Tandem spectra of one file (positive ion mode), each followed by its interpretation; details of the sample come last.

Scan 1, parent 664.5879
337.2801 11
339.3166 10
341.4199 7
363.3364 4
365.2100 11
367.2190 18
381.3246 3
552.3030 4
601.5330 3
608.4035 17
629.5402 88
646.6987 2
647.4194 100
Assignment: Tentative composition C41H78NO5+. Much of the strong signal is not assigned to this ion. Retention time: 1083 s.

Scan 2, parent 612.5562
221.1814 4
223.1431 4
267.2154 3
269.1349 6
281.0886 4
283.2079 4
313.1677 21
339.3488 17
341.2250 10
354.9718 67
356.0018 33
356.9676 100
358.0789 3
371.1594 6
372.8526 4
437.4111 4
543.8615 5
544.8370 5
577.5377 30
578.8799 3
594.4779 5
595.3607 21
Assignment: Tentative composition C37H74NO5+. A better scan would help confirm this. Much of the strong signal is not assigned to this ion. Retention time: 1097 s.

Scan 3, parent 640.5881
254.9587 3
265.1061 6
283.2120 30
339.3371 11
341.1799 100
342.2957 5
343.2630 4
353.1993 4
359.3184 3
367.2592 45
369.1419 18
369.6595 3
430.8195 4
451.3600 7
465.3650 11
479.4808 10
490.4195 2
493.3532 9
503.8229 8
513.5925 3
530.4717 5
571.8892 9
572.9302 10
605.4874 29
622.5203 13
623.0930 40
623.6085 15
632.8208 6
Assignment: Tentative composition C39H78NO5+. A better scan would help confirm this. Much of the strong signal is not assigned to this ion. Retention time: 1123 s.

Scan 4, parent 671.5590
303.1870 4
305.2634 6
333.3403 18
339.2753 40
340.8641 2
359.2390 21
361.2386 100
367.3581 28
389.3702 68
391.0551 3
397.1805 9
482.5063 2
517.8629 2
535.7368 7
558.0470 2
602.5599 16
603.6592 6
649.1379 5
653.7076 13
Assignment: Tentative composition C41H76NaO5+. Another ion of the same compound would help confirm this. Retention time: 1148 s.

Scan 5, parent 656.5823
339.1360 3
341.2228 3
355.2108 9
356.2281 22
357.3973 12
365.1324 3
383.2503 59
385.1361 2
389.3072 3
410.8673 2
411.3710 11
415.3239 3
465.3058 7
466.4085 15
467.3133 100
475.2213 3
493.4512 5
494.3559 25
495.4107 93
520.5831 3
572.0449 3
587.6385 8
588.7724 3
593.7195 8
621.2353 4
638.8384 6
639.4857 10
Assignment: Tentative composition C39H78NO6+. A better scan would help confirm this. Much of the strong signal is not assigned to this ion. Retention time: 1090 s.

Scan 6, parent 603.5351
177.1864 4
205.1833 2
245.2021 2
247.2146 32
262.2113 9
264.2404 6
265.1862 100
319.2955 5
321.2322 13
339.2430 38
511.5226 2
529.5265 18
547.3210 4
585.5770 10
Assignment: Tentative composition C39H71O4+. Much of the strong signal is not assigned to this ion. Retention time: 1084 s.

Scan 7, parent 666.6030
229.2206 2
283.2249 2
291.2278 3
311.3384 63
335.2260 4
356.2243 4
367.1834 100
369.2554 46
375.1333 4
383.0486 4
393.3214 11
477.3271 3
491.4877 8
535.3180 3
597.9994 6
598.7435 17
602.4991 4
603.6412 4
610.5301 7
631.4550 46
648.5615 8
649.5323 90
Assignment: Tentative composition C41H80NO5+. A better scan would help confirm this. Much of the strong signal is not assigned to this ion. Retention time: 1134 s.

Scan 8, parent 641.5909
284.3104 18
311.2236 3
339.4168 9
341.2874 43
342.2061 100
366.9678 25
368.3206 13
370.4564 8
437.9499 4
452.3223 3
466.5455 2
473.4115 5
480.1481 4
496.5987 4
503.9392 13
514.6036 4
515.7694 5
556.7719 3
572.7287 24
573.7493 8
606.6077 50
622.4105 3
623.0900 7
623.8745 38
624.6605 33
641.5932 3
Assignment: Tentative composition C39H78NO5+. The selected precursor is its M+1 isotope peak. Retention time: 1141 s.

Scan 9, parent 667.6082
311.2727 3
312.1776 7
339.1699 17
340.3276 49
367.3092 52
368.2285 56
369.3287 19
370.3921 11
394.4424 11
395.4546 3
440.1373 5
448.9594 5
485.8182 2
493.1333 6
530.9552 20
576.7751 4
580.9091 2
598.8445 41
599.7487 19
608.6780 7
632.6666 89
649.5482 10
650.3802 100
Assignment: Tentative composition C41H80NO5+. The selected precursor is its M+1 isotope peak. Retention time: 1155 s.

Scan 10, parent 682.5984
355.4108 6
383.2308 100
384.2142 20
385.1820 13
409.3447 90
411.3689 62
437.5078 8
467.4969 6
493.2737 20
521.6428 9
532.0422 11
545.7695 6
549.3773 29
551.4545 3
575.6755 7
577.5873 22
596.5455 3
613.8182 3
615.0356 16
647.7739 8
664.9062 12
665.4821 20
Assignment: Tentative composition C41H80NO6+. A better scan would help confirm this. Much of the strong signal is not assigned to this ion. Retention time: 1099 s.

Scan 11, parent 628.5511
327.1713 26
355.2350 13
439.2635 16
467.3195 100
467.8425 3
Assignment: Tentative composition C37H74NO6+. A better scan would help confirm this. Much of the strong signal is not assigned to this ion. Retention time: 1098 s.

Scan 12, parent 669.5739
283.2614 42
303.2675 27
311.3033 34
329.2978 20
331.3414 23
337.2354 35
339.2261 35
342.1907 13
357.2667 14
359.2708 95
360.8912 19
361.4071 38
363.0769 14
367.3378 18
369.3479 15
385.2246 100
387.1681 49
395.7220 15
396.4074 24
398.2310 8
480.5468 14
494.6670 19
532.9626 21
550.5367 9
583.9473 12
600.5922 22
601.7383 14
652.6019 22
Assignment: Tentative composition C39H77N2O6+. Another ion of the same compound would help confirm this. Estimated probability 0.53. Retention time: 1085 s.
Assigned peaks: 283.2614 C18H35O2+; 303.2675 C21H35O+; 311.3033 C19H39N2O+; 329.2978 C22H37N2+; 339.2261 C18H31N2O4+; 342.1907 C17H28NO6+; 367.3378 C27H43+; 369.3479 C22H45N2O2+; 480.5468 C33H70N+

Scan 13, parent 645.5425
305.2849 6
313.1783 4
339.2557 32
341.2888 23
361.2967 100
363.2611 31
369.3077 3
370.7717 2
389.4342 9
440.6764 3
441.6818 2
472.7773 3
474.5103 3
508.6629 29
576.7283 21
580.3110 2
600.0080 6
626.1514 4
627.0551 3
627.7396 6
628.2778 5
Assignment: Tentative composition C39H74NaO5+. Retention time: 1133 s.
Assigned peaks: 305.2849 C21H37O+; 339.2557 C20H35O4+; 361.2967 C20H41O5+

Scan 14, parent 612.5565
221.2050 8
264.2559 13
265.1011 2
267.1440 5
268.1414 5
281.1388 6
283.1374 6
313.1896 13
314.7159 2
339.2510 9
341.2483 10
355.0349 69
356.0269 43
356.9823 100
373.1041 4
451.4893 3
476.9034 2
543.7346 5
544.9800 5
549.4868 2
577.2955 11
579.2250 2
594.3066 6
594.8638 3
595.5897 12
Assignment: Tentative composition C37H74NO5+. Much of the strong signal is not assigned to this ion. Retention time: 1160 s.

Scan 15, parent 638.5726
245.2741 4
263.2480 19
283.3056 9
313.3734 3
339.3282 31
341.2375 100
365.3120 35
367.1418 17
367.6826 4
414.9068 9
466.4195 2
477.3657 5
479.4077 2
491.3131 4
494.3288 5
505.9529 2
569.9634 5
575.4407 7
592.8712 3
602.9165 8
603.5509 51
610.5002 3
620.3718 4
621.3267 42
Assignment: Tentative composition C39H76NO5+. Retention time: 1107 s.

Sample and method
Species: Mus musculus
Mass spectrometer: LTQ-FT Thermo Scientific
Run details: treatment: fed high-fat diet; material: hepatocyte lipid droplets; method: TG positive mode LC-MS, LTQ ion trap; genotype: wild type
Data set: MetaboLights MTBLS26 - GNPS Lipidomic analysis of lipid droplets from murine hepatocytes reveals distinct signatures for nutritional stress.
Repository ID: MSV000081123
